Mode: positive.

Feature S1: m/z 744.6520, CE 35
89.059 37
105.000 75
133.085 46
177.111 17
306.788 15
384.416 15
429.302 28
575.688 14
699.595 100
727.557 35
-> Mass differences fit C2H7N to 699.595. Small ions: 89.059 C4H9O2+. Commonly read as 89.059 (polyethylene glycol unit), though other structures fit. The spectrum may be mixed. tR 660 s.

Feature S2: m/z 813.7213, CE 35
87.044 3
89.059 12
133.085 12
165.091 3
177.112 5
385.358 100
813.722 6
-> Small ions: 89.059 C4H9O2+. The spectrum may be mixed. tR 660 s.

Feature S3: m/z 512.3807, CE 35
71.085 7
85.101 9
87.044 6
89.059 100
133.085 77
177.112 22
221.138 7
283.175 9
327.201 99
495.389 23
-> Small ions: 89.059 C4H9O2+, 87.044 C4H7O2+, 85.101 C6H13+, 71.085 C5H11+. Commonly read as 89.059 (polyethylene glycol unit), though other structures fit. tR 662 s.

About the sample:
Organism or sample type: Homo sapiens
Instrument: Obitrap ID-X Tribrid
Method: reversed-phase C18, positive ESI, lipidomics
Time: 219 days post-mortem
Material: tibial bone
Decomposition stage: Skeletonised
Clinical group: deceased body donor
Study: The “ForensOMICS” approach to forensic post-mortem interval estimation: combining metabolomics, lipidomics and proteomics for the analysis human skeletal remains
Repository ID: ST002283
